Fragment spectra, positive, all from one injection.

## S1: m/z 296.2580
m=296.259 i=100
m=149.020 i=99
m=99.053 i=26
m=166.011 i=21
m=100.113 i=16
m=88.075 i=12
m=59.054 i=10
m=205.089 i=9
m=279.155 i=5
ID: Ion formula probably C18H34NO2+. A better scan would help confirm this. RT = 1.4 min

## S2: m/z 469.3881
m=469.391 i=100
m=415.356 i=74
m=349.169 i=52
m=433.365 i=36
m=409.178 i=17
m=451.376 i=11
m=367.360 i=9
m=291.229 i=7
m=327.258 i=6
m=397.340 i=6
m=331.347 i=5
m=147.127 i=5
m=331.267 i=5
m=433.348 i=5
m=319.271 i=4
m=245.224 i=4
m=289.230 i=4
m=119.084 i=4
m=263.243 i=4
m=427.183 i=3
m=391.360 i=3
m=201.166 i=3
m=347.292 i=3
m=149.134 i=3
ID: Ion formula probably C28H53O5+. A better scan would help confirm this. RT = 1.4 min

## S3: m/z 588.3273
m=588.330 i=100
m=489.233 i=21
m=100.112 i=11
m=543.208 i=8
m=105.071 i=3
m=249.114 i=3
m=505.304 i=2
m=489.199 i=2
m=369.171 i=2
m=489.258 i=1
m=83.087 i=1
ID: Ion formula probably C27H52NNaO9P+. Another ion of the same compound would help confirm this. RT = 1.4 min

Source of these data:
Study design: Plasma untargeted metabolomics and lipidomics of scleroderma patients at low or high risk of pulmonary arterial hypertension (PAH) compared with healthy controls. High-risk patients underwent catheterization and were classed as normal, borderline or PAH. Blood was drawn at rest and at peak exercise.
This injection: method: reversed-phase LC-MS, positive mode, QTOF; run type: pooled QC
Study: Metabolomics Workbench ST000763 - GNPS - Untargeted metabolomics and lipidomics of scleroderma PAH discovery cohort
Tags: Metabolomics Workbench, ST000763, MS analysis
